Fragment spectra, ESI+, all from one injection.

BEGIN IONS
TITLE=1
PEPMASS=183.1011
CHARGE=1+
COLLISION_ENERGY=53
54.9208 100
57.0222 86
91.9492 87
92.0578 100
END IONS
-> Ion formula probably C10H15O3+. Some main peaks are unassigned, so the spectrum may be mixed. Retention time: 1.3 min.

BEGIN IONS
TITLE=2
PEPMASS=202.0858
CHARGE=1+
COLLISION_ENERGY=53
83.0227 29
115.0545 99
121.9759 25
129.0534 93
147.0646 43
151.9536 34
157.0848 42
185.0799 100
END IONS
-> Ion formula probably C12H12NO2+. Some main peaks are unassigned, so the spectrum may be mixed. Retention time: 1.3 min.

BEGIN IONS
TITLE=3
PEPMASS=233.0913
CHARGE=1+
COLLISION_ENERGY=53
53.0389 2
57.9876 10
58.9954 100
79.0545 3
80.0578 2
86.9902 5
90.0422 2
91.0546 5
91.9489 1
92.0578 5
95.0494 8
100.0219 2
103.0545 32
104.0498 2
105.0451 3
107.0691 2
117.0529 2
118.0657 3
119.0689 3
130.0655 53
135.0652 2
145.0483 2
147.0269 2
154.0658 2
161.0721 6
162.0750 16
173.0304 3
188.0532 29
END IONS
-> The ion is C12H13N2O3+. This scan alone may not settle the call. Some main peaks are unassigned, so the spectrum may be mixed. Retention time: 1.4 min.

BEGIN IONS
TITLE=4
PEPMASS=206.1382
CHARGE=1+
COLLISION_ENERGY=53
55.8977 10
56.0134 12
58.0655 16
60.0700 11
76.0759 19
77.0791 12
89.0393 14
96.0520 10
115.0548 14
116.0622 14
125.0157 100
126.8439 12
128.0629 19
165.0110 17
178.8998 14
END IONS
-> The ion is C9H20NO4+. This scan alone may not settle the call. Some main peaks are unassigned, so the spectrum may be mixed. Retention time: 1.6 min.

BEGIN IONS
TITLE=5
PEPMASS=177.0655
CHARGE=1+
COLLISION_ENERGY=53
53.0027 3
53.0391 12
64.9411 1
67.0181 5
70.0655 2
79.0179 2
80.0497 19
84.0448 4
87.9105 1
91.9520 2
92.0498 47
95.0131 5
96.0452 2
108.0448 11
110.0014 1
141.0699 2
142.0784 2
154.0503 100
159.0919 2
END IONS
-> C9H9N2O2+; most likely C9H8N2O2 as [M+H]+. No structure assigned. Some main peaks are unassigned, so the spectrum may be mixed. Retention time: 1.7 min.

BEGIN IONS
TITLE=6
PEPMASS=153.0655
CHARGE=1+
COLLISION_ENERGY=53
53.0027 5 C3HO+
53.0391 29 C4H5+
54.0424 4
67.0181 11 C4H3O+
68.0497 4
80.0498 21 C5H6N+
81.0529 8
84.0445 7 C4H6NO+
85.9061 3
92.0497 100 C6H6N+
93.0531 45
95.0133 8 C5H3O2+
96.0446 4 C5H6NO+
108.0446 23 C6H6NO+
109.0481 12
END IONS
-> Likely N1-Methyl-4-pyridone-3-carboxamide, Cn1ccc(=O)c(C(N)=O)c1 (C7H8N2O2, [M+H]+). Confidence 0.89. Retention time: 1.7 min.
Ranked candidates for C7H8N2O2 [M+H]+: N1-Methyl-4-pyridone-3-carboxamide, Cn1ccc(=O)c(C(N)=O)c1 0.89; N1-Methyl-2-pyridone-5-carboxamide, Cn1cc(C(N)=O)ccc1=O 0.03; not listed 0.08

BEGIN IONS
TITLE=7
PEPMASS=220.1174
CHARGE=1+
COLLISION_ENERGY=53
55.0182 13 C3H3O+
55.0547 10 C4H7+
56.0135 21 C2H2NO+
57.0704 12 C4H9+
59.0495 17 C3H7O+
65.0388 14 C5H5+
67.0544 21 C5H7+
68.0579 26
70.0289 48 C3H4NO+
71.0324 17
71.9907 12
72.0447 19 C3H6NO+
86.0685 20
90.0375 17
90.0551 100 C3H8NO2+
91.0586 39
91.9507 12
95.0494 13 C6H7O+
96.0530 13
98.0242 14 C4H4NO2+
99.0274 16
116.0343 16 C4H6NO3+ (*C(=O)NCCC(=O)O)
117.0373 14
125.0795 17
143.0910 9
164.0532 10
185.1006 28
203.1117 39
END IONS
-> Likely pantothenic acid, CC(C)(CO)C(O)C(=O)NCCC(=O)O (C9H17NO5, [M+H]+). Confidence 0.78. Retention time: 1.8 min.
Ranked candidates for C9H17NO5 [M+H]+: pantothenic acid, CC(C)(CO)C(O)C(=O)NCCC(=O)O 0.78; 3-[(2,4-dihydroxy-4-methylpentanoyl)amino]propanoic acid, CC(C)(O)CC(O)C(=O)NCCC(=O)O 0.03; not listed 0.19

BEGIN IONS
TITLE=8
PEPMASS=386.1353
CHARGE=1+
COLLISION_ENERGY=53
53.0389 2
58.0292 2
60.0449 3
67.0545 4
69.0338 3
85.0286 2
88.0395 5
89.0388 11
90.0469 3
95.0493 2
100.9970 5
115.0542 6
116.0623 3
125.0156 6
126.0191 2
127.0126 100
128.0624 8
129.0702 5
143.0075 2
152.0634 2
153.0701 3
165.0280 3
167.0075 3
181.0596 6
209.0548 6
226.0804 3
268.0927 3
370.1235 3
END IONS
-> No annotation. Retention time: 1.8 min.

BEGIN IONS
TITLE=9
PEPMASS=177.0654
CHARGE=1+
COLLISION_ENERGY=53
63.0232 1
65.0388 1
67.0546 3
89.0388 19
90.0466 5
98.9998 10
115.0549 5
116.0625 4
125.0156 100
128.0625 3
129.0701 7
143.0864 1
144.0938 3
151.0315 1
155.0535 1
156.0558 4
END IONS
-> The ion is C9H9N2O2+. Another ion of the same compound would help confirm this. Some main peaks are unassigned, so the spectrum may be mixed. Retention time: 1.8 min.

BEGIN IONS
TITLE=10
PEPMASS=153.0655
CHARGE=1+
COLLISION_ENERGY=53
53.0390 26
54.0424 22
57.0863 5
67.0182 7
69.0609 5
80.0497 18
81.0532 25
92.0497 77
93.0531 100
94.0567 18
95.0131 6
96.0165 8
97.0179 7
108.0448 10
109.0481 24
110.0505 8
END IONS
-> Likely N1-Methyl-4-pyridone-3-carboxamide, Cn1ccc(=O)c(C(N)=O)c1 (C7H8N2O2, [M+H]+). Some main peaks are unassigned, so the spectrum may be mixed. Retention time: 1.8 min.

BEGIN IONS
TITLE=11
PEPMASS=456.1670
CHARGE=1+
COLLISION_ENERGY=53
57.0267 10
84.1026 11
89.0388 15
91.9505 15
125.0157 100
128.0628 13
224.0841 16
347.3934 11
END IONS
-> Candidate ion formulas, none certain: C24H27ClN3O4+ 0.42. Retention time: 1.9 min.

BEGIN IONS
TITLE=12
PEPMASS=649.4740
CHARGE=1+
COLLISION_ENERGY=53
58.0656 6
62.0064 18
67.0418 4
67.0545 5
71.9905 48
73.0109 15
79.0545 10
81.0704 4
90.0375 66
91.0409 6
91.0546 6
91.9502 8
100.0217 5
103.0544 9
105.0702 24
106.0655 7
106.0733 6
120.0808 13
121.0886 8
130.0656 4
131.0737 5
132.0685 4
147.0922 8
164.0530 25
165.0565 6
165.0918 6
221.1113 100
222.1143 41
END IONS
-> Unassigned. Retention time: 1.9 min.

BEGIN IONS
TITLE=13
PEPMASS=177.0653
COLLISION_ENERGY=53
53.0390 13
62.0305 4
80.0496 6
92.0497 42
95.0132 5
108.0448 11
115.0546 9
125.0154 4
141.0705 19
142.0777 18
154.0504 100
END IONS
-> Ion formula probably C9H9N2O2+. Some main peaks are unassigned, so the spectrum may be mixed. Retention time: 2.1 min.

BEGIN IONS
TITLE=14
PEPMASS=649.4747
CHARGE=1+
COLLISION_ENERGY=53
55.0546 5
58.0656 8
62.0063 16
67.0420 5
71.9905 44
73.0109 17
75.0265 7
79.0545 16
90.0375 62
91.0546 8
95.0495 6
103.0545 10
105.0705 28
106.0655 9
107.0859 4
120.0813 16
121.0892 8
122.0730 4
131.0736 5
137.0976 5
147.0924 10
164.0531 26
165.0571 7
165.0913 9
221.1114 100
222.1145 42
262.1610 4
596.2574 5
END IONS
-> No confident match or formula. Retention time: 2.7 min.

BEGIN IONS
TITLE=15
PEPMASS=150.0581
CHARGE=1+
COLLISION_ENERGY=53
59.9158 7
67.8966 8
77.9591 9
79.0546 15
86.0603 100 C4H8NO+
91.9496 30
124.0764 21
END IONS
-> C5H12NO2S+; most likely C5H11NO2S as [M+H]+. No structure assigned. This scan alone may not settle the call. Confidence 0.90. Retention time: 2.7 min.

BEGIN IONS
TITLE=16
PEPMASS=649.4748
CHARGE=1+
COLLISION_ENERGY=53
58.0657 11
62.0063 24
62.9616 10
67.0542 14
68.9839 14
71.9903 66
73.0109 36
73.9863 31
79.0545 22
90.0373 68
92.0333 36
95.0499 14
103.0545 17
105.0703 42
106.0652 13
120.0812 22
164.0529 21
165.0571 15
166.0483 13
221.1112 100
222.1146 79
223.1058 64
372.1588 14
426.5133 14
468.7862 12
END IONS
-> Not annotated. Retention time: 2.7 min.

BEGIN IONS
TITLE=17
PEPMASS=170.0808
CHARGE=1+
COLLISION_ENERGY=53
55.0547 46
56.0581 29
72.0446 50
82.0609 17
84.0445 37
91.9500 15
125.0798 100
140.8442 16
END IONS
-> Ion formula probably C8H12NO3+. Some main peaks are unassigned, so the spectrum may be mixed. Retention time: 2.8 min.

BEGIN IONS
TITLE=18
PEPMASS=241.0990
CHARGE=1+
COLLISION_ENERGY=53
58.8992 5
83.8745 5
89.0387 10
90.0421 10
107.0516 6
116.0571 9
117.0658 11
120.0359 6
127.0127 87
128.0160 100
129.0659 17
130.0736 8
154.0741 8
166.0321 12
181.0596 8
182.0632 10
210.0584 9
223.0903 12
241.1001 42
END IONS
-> Probably not a sample metabolite as such: iron adduct ion, FeC10H21N2O+. This scan alone may not settle the call. Confidence 0.88. Retention time: 2.8 min.

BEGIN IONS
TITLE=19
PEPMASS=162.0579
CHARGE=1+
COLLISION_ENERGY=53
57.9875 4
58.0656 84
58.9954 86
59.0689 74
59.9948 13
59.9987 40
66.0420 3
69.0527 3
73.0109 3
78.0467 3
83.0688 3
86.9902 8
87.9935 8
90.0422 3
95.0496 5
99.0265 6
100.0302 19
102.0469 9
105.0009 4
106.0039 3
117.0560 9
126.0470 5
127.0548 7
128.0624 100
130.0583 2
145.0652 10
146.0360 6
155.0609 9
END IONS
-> C6H12NO2S+; most likely C6H11NO2S as [M+H]+. No structure assigned. Some main peaks are unassigned, so the spectrum may be mixed. Retention time: 2.9 min.

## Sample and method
Organism: Rattus norvegicus
MS platform: Thermo Q Exactive Orbitrap
Material: serum
Dose: 15 mg/kg/day
Treatment: fluoxetine
Health: control (group housed)
Time: 3 weeks treatment
Sample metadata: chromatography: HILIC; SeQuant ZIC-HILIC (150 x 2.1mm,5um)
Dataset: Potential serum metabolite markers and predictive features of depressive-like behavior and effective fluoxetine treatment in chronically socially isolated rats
